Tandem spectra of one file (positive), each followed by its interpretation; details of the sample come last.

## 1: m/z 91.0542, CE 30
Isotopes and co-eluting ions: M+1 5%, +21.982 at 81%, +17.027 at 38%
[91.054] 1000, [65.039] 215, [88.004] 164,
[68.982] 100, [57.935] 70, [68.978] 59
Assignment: Ion formula probably C7H7+. May be an in-source fragment. RT = 369 s

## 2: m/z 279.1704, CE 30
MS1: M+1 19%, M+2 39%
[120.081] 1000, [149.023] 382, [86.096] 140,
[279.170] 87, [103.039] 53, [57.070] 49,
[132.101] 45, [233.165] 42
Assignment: Tentatively H-Ile-Phe, CCC(C)C(N)C(=O)NC(Cc1ccccc1)C(=O)O or a related isomer (C15H22N2O3, [M+H]+). RT = 366 s.
Peak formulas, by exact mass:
279.170 C15H23N2O3+ (precursor)
233.165 C14H21N2O+ (loss of CH2O2)
149.023 C8H5O3+
132.101 C6H14NO2+
120.081 C8H10N+
103.039 C4H7O3+
86.096 C5H12N+
57.070 C4H9+
Candidates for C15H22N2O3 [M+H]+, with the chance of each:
0.12 H-Leu-Phe-OH, CC(C)CC(N)C(=O)NC(Cc1ccccc1)C(=O)O
0.06 H-Phe-Leu-OH, CC(C)CC(NC(=O)C(N)Cc1ccccc1)C(=O)O
0.05 H-Ile-Phe, CCC(C)C(N)C(=O)NC(Cc1ccccc1)C(=O)O
0.03 Phenylalanylisoleucine, CCC(C)C(NC(=O)C(N)Cc1ccccc1)C(=O)O
0.74 none of these

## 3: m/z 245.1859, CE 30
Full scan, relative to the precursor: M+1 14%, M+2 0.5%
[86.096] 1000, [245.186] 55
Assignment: Tentatively H-Leu-Ile-OH, CCC(C)C(NC(=O)C(N)CC(C)C)C(=O)O or a related isomer (C12H24N2O3, [M+H]+). RT = 354 s.
Peak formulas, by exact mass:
245.186 C12H25N2O3+ (precursor)
86.096 C5H12N+
Candidates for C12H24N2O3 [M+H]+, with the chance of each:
0.06 Isoleucylisoleucine, CCC(C)C(N)C(=O)NC(C(=O)O)C(C)CC
0.05 Leucylleucine, CC(C)CC(N)C(=O)NC(CC(C)C)C(=O)O
0.05 H-Leu-Ile-OH, CCC(C)C(NC(=O)C(N)CC(C)C)C(=O)O
0.04 H-Ile-Leu-OH, CCC(C)C(N)C(=O)NC(CC(C)C)C(=O)O
0.80 none of these

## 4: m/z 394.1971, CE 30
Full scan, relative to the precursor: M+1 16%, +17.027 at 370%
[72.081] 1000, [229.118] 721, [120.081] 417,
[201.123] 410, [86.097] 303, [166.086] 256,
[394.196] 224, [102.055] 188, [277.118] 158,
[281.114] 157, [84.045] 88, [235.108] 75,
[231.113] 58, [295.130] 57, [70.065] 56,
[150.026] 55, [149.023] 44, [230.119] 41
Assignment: Likely Val-Glu-Phe, CC(C)C(N)C(=O)NC(CCC(=O)O)C(=O)NC(Cc1ccccc1)C(=O)O or a close isomer (C19H27N3O6, [M+H]+). Likely class: Carboxylic acids and derivatives. RT = 372 s.
Peak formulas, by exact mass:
394.196 C19H28N3O6+ (precursor)
295.130 C14H19N2O5+ (loss of C5H9NO)
281.114 C13H17N2O5+
277.118 C14H17N2O4+
235.108 C12H15N2O3+
231.113 C13H15N2O2+
229.118 C10H17N2O4+
201.123 C9H17N2O3+
166.086 C9H12NO2+
149.023 C8H5O3+
120.081 C8H10N+
102.055 C4H8NO2+
86.097 C5H12N+
84.045 C4H6NO+
72.081 C4H10N+
70.065 C4H8N+
Candidates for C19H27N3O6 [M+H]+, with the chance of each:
0.70 Val-Glu-Phe, CC(C)C(N)C(=O)NC(CCC(=O)O)C(=O)NC(Cc1ccccc1)C(=O)O
0.30 none of these

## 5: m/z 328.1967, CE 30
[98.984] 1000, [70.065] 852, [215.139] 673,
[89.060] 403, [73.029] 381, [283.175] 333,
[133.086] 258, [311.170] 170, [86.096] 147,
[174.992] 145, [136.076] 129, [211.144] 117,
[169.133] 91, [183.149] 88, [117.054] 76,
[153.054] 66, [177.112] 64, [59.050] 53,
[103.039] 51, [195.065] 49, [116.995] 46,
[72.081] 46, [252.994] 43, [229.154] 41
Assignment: Ion formula C13H30NO8+; adduct and structure open. The spectrum may be mixed. RT = 356 s.
Peak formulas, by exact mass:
311.170 C13H27O8+ (loss of NH3)
283.175 C12H27O7+ (loss of CH3NO)
177.112 C8H17O4+
153.054 C8H9O3+
117.054 C5H9O3+
103.039 C4H7O3+
89.060 C4H9O2+
73.029 C3H5O2+
59.050 C3H7O+

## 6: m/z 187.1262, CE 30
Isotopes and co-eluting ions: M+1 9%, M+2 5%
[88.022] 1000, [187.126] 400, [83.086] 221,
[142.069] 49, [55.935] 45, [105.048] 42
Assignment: Tentatively 3-cyclohexyl-1,1-dimethylthiourea, CN(C)C(=S)NC1CCCCC1 or a related isomer (C9H18N2S, [M+H]+). RT = 372 s.
Peak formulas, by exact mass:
187.126 C9H19N2S+ (precursor)
142.069 C7H12NS+ (loss of C2H7N)
105.048 C3H9N2S+ (loss of C6H10)
88.022 C3H6NS+ (loss of C6H13N)
83.086 C6H11+
Candidates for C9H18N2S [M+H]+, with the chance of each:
0.47 3-cyclohexyl-1,1-dimethylthiourea, CN(C)C(=S)NC1CCCCC1
0.53 none of these

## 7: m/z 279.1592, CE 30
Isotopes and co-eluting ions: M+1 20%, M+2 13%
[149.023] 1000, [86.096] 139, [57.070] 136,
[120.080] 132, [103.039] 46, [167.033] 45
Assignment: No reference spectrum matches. No confident formula. Small ions: 120.080 C8H10N+, 86.096 C5H12N+, 57.070 C4H9+. RT = 357 s

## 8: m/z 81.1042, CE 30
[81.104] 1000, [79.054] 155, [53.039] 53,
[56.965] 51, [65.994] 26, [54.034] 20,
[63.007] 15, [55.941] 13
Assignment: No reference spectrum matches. No confident formula. RT = 351 s

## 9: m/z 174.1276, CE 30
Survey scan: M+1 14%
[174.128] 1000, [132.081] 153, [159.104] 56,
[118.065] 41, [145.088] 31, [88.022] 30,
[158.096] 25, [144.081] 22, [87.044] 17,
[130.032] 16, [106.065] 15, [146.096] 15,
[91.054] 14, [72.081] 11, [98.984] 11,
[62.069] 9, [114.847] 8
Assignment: Tentatively 2,2,4-Trimethyl-1,2-dihydroquinoline, CC1=CC(C)(C)Nc2ccccc21 (C12H15N, [M+H]+). RT = 353 s.
Peak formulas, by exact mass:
174.128 C12H16N+ (precursor)
159.104 C11H13N+•
158.096 C11H12N+ (loss of CH4)
146.096 C10H12N+ (loss of C2H4)
145.088 C10H11N+•
144.081 C10H10N+ (loss of C2H6)
132.081 C9H10N+ (loss of C3H6)
118.065 C8H8N+ (loss of C4H8)
106.065 C7H8N+ (loss of C5H8)
91.054 C7H7+ (loss of C5H9N)
72.081 C4H10N+
Candidates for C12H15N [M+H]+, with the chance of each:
0.64 2,2,4-Trimethyl-1,2-dihydroquinoline, CC1=CC(C)(C)Nc2ccccc21
0.36 none of these

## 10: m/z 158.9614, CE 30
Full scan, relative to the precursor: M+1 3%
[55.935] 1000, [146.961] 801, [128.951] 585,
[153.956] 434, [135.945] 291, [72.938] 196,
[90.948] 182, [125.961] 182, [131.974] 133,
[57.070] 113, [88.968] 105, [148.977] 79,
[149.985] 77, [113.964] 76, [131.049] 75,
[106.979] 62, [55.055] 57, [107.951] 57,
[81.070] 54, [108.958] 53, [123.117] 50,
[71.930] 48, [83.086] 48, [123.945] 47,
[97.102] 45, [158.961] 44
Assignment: Likely inorganic or metal-containing ion. RT = 361 s

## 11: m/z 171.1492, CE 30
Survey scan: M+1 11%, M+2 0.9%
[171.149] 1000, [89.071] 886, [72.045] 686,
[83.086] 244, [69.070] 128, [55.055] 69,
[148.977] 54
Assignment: Likely formula C9H18N2O ([M+H]+, ion C9H19N2O+). RT = 371 s.
Peak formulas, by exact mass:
171.149 C9H19N2O+ (precursor)
89.071 C3H9N2O+ (loss of C6H10)
83.086 C6H11+ (loss of C3H8N2O)
72.045 C3H6NO+ (loss of C6H13N)
69.070 C5H9+
55.055 C4H7+
Candidates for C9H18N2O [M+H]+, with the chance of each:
0.28 3-Cyclohexyl-1,1-dimethylurea, CN(C)C(=O)NC1CCCCC1
0.72 none of these

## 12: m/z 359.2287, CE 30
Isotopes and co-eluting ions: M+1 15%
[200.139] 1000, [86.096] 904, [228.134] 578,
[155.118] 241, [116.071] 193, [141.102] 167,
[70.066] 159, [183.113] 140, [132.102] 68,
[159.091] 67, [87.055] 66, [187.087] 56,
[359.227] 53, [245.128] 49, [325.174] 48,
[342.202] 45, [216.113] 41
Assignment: Tentatively Asn-Leu-Ile, CCC(C)C(NC(=O)C(CC(C)C)NC(=O)C(N)CC(N)=O)C(=O)O or a related isomer (C16H30N4O5, [M+H]+). RT = 374 s.
Peak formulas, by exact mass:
359.227 C16H31N4O5+ (precursor)
342.202 C16H28N3O5+ (loss of NH3)
245.128 C14H17N2O2+
228.134 C10H18N3O3+
200.139 C9H18N3O2+
187.087 C11H11N2O+
183.113 C9H15N2O2+
159.091 C10H11N2+
155.118 C8H15N2O+
141.102 C7H13N2O+
132.102 C6H14NO2+
116.071 C5H10NO2+
87.055 C3H7N2O+
86.096 C5H12N+
70.066 C4H8N+

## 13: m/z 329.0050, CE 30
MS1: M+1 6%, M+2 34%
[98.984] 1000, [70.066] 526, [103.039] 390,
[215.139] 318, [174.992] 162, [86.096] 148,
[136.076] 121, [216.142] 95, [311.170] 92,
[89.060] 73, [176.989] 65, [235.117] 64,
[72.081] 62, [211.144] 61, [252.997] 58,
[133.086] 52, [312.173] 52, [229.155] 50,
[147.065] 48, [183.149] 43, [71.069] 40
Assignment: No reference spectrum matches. No confident formula. Small ions: 103.039 C4H7O3+, 89.060 C4H9O2+, 86.096 C5H12N+, 72.081 C4H10N+, 70.066 C4H8N+. Possible markers: 70.066 (proline immonium). RT = 351 s

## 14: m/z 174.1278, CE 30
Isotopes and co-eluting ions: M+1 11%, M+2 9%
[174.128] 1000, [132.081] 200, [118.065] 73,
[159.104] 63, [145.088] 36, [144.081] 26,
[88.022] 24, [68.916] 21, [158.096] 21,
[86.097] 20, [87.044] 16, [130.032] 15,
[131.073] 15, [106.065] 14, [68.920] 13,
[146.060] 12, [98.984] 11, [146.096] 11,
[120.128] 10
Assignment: Likely 2,2,4-Trimethyl-1,2-dihydroquinoline, CC1=CC(C)(C)Nc2ccccc21 or a close isomer (C12H15N, [M+H]+). RT = 368 s.
Peak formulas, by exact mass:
174.128 C12H16N+ (precursor)
159.104 C11H13N+•
158.096 C11H12N+ (loss of CH4)
146.096 C10H12N+ (loss of C2H4)
145.088 C10H11N+•
144.081 C10H10N+ (loss of C2H6)
132.081 C9H10N+ (loss of C3H6)
118.065 C8H8N+ (loss of C4H8)
106.065 C7H8N+ (loss of C5H8)
86.097 C5H12N+ (loss of C7H4)
Candidates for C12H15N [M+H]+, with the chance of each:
0.42 2,2,4-Trimethyl-1,2-dihydroquinoline, CC1=CC(C)(C)Nc2ccccc21
0.58 none of these

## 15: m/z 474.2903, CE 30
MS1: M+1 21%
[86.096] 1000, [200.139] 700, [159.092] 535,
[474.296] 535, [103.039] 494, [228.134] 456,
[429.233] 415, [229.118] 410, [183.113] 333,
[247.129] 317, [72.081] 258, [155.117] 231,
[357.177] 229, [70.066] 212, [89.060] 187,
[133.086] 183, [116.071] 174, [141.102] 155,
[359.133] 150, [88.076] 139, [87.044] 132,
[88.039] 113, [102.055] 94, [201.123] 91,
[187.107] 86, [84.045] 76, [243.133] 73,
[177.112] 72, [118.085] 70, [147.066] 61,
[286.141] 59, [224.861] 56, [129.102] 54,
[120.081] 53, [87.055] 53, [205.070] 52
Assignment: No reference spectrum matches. No confident formula. Mass differences fit C2H7N to 429.233. Small ions: 159.092 C10H11N2+, 155.117 C8H15N2O+, 141.102 C7H13N2O+, 129.102 C6H13N2O+, 120.081 C8H10N+, 118.085 C5H12NO2+, 116.071 C5H10NO2+, 103.039 C4H7O3+, 102.055 C4H8NO2+, 89.060 C4H9O2+, 88.076 C4H10NO+, 88.039 C3H6NO2+, 87.055 C3H7N2O+, 87.044 C4H7O2+, 86.096 C5H12N+, 84.045 C4H6NO+, 72.081 C4H10N+, 70.066 C4H8N+. Possible markers: 159.092 (tryptophan immonium), 89.060 (polyethylene glycol unit), 86.096 (leucine or isoleucine immonium). RT = 358 s

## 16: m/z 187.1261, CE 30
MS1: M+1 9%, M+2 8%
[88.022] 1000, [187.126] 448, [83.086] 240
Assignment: Tentatively 3-cyclohexyl-1,1-dimethylthiourea, CN(C)C(=S)NC1CCCCC1 or a related isomer (C9H18N2S, [M+H]+). RT = 357 s.
Peak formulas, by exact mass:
187.126 C9H19N2S+ (precursor)
88.022 C3H6NS+ (loss of C6H13N)
83.086 C6H11+
Candidates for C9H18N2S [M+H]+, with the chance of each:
0.47 3-cyclohexyl-1,1-dimethylthiourea, CN(C)C(=S)NC1CCCCC1
0.53 none of these

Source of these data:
MS platform: Thermo Scientific Q Exactive Plus
Repository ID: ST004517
